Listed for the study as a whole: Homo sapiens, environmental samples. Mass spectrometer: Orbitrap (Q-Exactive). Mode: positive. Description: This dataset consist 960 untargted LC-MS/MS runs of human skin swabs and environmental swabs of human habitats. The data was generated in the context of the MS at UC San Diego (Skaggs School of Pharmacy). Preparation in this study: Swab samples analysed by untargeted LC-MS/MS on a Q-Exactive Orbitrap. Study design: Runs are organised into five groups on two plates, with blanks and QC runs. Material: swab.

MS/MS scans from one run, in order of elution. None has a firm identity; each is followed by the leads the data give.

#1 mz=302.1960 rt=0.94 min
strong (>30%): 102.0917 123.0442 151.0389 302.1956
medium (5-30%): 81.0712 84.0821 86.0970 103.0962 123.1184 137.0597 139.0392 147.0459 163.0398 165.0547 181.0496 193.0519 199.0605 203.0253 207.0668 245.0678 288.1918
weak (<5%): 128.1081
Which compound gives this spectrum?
Tentatively CC1(C)CC(OC(=O)CCC(=O)O)CC(C)(C)N1CCO (C15H27NO5, [M+H]+).
Assigned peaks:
  302.1956 = C15H28NO5+ (precursor)
  165.0547 = C9H9O3+ (C6H19NO2 lost)
  163.0398 = C9H7O3+ (C6H21NO2 lost)
  151.0389 = C8H7O3+ (C7H21NO2 lost)
  139.0392 = C7H7O3+ (C8H21NO2 lost)
  137.0597 = C8H9O2+ (C7H19NO3 lost)
  128.1081 = C7H14NO+ (C8H14O4 lost)
  123.0442 = C7H7O2+ (C8H21NO3 lost)
  102.0917 = C5H12NO+
  86.0970 = C5H12N+
Ranked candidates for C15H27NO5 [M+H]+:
  69% CC1(C)CC(OC(=O)CCC(=O)O)CC(C)(C)N1CCO
  31% other

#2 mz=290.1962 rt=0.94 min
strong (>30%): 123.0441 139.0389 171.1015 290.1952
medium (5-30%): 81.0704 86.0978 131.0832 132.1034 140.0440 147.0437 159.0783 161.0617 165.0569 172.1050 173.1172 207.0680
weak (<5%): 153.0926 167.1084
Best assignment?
Ion formula probably C14H28NO5+. The call may need more than this one scan.
Assigned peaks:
  290.1952 = C14H28NO5+ (precursor)
  173.1172 = C9H17O3+ (C5H11NO2 lost)
  171.1015 = C9H15O3+ (C5H13NO2 lost)
  147.0437 = C9H7O2+ (C5H21NO3 lost)
  139.0389 = C7H7O3+ (C7H21NO2 lost)
  123.0441 = C7H7O2+ (C7H21NO3 lost)
  81.0704 = C6H9+

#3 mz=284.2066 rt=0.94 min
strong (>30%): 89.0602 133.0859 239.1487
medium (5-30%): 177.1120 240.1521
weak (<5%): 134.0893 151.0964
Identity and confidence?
Tentatively 3,6,9,12,15-Pentaoxaheptadecan-1-ol, CCOCCOCCOCCOCCOCCO (C12H26O6, [M+NH4]+).
Assigned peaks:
  239.1487 = C10H23O6+ (C2H7N lost)
  151.0964 = C6H15O4+ (C6H15NO2 lost)
  89.0602 = C4H9O2+ (C8H21NO4 lost)
Ranked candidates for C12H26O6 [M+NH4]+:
  55% 3,6,9,12,15-Pentaoxaheptadecan-1-ol, CCOCCOCCOCCOCCOCCO
  45% other

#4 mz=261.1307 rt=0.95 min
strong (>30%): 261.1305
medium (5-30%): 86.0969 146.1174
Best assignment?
Small ions: 86.0969 C5H12N+. Commonly read as 86.0969 (leucine or isoleucine immonium), though other structures fit.

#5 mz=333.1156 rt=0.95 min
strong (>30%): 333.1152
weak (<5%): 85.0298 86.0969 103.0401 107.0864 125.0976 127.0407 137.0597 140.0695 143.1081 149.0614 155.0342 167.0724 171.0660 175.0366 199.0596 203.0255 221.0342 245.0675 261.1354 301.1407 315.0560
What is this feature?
Small ions: 155.0342 C7H7O4+, 107.0864 C8H11+, 86.0969 C5H12N+. Commonly read as 86.0969 (leucine or isoleucine immonium), though other structures fit.

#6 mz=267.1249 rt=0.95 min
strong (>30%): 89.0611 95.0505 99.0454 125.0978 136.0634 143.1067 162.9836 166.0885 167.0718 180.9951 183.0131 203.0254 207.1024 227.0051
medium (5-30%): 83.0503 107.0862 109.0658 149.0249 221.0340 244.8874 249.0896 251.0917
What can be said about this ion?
Small ions: 143.1067 C8H15O2+, 107.0862 C8H11+.

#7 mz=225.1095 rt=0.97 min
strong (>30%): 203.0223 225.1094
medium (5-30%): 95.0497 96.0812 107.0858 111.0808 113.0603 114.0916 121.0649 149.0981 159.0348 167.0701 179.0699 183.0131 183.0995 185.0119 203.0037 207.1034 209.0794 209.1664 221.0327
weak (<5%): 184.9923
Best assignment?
Ion C10H18NaO4+, likely [M+Na]+ of C10H18O4; structure open.

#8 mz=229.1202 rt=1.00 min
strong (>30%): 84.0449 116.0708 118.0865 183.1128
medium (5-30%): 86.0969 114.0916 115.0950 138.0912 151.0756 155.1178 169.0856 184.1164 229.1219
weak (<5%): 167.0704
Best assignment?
Small ions: 118.0865 C5H12NO2+, 116.0708 C5H10NO2+, 114.0916 C6H12NO+, 86.0969 C5H12N+, 84.0449 C4H6NO+. Commonly read as 86.0969 (leucine or isoleucine immonium), 84.0449 (glutamate or glutamine fragment), though other structures fit.

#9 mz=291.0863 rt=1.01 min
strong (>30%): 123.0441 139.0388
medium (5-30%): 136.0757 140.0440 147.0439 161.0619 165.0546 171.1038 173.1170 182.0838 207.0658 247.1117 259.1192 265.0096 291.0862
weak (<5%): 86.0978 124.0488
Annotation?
[M+H]+ of C15H14O6, probably epicatechin, Oc1cc(O)c2c(c1)OC(c1ccc(O)c(O)c1)C(O)C2. Class: Flavonoids.
Assigned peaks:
  291.0862 = C15H15O6+ (precursor)
  207.0658 = C11H11O4+ (C4H4O2 lost)
  165.0546 = C9H9O3+ (C6H6O3 lost)
  147.0439 = C9H7O2+ (C6H8O4 lost)
  139.0388 = C7H7O3+ (C8H8O3 lost)
  123.0441 = C7H7O2+ (C8H8O4 lost)
Ranked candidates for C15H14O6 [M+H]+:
  79% epicatechin, Oc1cc(O)c2c(c1)OC(c1ccc(O)c(O)c1)C(O)C2
  3% Oc1cc(O)c(CC2OC2c2ccc(O)c(O)c2)c(O)c1
  18% other

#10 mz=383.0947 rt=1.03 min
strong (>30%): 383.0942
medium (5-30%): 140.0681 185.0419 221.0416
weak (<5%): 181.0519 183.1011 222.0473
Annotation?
[M+Na]+ of C15H20O10; probably COc1cc(C(=O)OC2OC(CO)C(O)C(O)C2O)cc(O)c1OC or a near isomer.
Assigned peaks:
  383.0942 = C15H20NaO10+ (precursor)
  221.0416 = C9H10NaO5+ (C6H10O5 lost)
  185.0419 = C6H10NaO5+ (C9H10O5 lost)
  183.1011 = C10H15O3+ (C5H5NaO7 lost)
Ranked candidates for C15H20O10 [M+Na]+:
  11% Benzoic acid + 1O, 2MeO, O-Hex, COc1cc(C(=O)OC2OC(CO)C(O)C(O)C2O)cc(OC)c1O
  10% Glucosyringic acid, COc1cc(C(=O)O)cc(OC)c1OC1OC(CO)C(O)C(O)C1O
  6% COc1cc(C(=O)OC2OC(CO)C(O)C(O)C2O)cc(O)c1OC
  73% other

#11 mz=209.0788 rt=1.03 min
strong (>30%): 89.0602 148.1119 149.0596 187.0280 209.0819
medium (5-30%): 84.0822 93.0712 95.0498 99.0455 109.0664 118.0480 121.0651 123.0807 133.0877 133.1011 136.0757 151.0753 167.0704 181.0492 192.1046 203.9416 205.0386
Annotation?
Small ions: 136.0757 C8H10NO+, 123.0807 C8H11O+, 95.0498 C6H7O+, 89.0602 C4H9O2+. Commonly read as 136.0757 (tyrosine immonium), 89.0602 (polyethylene glycol unit), though other structures fit.

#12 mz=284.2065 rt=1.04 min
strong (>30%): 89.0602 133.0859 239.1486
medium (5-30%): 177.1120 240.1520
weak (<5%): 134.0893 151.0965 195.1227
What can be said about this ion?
Tentatively 3,6,9,12,15-Pentaoxaheptadecan-1-ol, CCOCCOCCOCCOCCOCCO (C12H26O6, [M+NH4]+). Class: Organooxygen compounds.
Assigned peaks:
  239.1486 = C10H23O6+ (C2H7N lost)
  195.1227 = C8H19O5+ (C4H11NO lost)
  151.0965 = C6H15O4+ (C6H15NO2 lost)
  89.0602 = C4H9O2+ (C8H21NO4 lost)
Ranked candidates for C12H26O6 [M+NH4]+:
  55% 3,6,9,12,15-Pentaoxaheptadecan-1-ol, CCOCCOCCOCCOCCOCCO
  45% other

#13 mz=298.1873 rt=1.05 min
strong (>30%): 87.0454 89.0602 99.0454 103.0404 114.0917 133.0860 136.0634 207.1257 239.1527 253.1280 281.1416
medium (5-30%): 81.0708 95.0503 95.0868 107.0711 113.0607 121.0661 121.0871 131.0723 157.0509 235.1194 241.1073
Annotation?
Ion formula probably C12H28NO7+. This scan alone may not settle the call.
Assigned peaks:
  253.1280 = C10H21O7+ (C2H7N lost)
  207.1257 = C12H17NO2+•
  121.0871 = C5H13O3+ (C7H15NO4 lost)
  113.0607 = C6H9O2+ (C6H19NO5 lost)
  107.0711 = C4H11O3+ (C8H17NO4 lost)
  89.0602 = C4H9O2+
  81.0708 = C6H9+

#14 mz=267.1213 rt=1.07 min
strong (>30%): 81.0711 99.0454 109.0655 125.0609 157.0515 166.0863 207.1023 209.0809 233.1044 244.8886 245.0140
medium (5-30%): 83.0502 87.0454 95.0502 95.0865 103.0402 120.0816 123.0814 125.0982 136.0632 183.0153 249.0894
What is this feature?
Small ions: 120.0816 C8H10N+, 109.0655 C7H9O+. Commonly read as 120.0816 (phenylalanine immonium), though other structures fit.

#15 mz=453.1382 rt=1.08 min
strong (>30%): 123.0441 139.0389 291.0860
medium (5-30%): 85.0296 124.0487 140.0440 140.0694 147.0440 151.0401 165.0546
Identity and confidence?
[M+H]+ of C21H24O11; a weak lead is Catechin 7-O-glucopyranoside, OCC1OC(Oc2cc(O)c3c(c2)OC(c2ccc(O)c(O)c2)C(O)C3)C(O)C(O)C1O or something close to it.
Assigned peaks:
  291.0860 = C15H15O6+ (C6H10O5 lost)
  165.0546 = C9H9O3+
  151.0401 = C8H7O3+
  147.0440 = C9H7O2+
  139.0389 = C7H7O3+
  123.0441 = C7H7O2+
Ranked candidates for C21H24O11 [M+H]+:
  50% Catechin 7-O-glucopyranoside, OCC1OC(Oc2cc(O)c3c(c2)OC(c2ccc(O)c(O)c2)C(O)C3)C(O)C(O)C1O
  17% Catechin-5-O-glucoside, OCC1OC(Oc2cc(O)cc3c2CC(O)C(c2ccc(O)c(O)c2)O3)C(O)C(O)C1O
  7% Catechin 4'-O-glucopyranoside, OCC1OC(Oc2ccc(C3Oc4cc(O)cc(O)c4CC3O)cc2O)C(O)C(O)C1O
  5% Catechin 3'-glucoside, OCC1OC(Oc2cc(C3Oc4cc(O)cc(O)c4CC3O)ccc2O)C(O)C(O)C1O
  21% other

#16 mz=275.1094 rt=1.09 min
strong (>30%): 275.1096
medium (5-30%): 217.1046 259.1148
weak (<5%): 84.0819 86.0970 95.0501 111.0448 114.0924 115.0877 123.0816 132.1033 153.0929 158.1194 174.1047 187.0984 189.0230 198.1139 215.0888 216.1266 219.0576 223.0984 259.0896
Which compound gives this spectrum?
Precursor loses C2H4O2 to 215.0888. Small ions: 111.0448 C6H7O2+.

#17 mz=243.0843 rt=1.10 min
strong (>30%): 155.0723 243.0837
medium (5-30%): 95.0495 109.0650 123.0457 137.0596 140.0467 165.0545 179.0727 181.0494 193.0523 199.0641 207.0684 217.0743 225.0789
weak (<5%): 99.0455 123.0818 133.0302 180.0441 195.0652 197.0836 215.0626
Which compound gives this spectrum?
Ion formula probably C9H16NaO6+. This ion alone may not settle the call.

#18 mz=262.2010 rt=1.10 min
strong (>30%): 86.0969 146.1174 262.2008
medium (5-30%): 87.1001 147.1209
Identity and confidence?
Ion C13H28NO4+, likely [M+H]+ of C13H27NO4; structure open.
Assigned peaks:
  262.2008 = C13H28NO4+ (precursor)
  146.1174 = C7H16NO2+ (C6H12O2 lost)
  86.0969 = C5H12N+ (C8H16O4 lost)

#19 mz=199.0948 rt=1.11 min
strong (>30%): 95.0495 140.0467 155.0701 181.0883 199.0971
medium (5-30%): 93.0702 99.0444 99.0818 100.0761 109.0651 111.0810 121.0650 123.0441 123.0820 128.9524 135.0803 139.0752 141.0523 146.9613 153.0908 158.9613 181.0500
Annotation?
Ion formula probably C8H16NaO4+. This ion alone may not settle the call. Some main peaks are unassigned, so the spectrum may be mixed.

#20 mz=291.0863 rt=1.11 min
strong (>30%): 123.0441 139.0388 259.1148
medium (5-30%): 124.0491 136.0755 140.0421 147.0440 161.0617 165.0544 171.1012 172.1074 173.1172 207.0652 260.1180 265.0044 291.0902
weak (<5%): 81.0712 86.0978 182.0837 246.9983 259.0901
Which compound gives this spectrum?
[M+H]+ of C15H14O6, probably epicatechin, Oc1cc(O)c2c(c1)OC(c1ccc(O)c(O)c1)C(O)C2.
Assigned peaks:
  207.0652 = C11H11O4+ (C4H4O2 lost)
  165.0544 = C9H9O3+ (C6H6O3 lost)
  147.0440 = C9H7O2+ (C6H8O4 lost)
  139.0388 = C7H7O3+ (C8H8O3 lost)
  123.0441 = C7H7O2+ (C8H8O4 lost)
Ranked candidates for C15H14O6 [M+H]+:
  80% epicatechin, Oc1cc(O)c2c(c1)OC(c1ccc(O)c(O)c1)C(O)C2
  3% Oc1cc(O)c(CC2OC2c2ccc(O)c(O)c2)c(O)c1
  17% other

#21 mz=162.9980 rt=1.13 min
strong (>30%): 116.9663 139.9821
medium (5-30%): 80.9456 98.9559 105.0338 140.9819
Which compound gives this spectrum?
Reads as inorganic or metal-containing ion.

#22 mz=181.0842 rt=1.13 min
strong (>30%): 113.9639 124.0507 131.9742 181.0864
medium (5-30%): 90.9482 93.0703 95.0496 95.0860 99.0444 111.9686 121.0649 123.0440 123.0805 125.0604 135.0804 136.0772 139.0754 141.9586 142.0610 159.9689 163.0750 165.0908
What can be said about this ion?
Small ions: 142.0610 C5H8N3O2+, 135.0804 C9H11O+, 125.0604 C7H9O2+, 124.0507 C5H6N3O+, 123.0805 C8H11O+, 123.0440 C7H7O2+, 121.0649 C8H9O+, 99.0444 C5H7O2+, 95.0860 C7H11+.
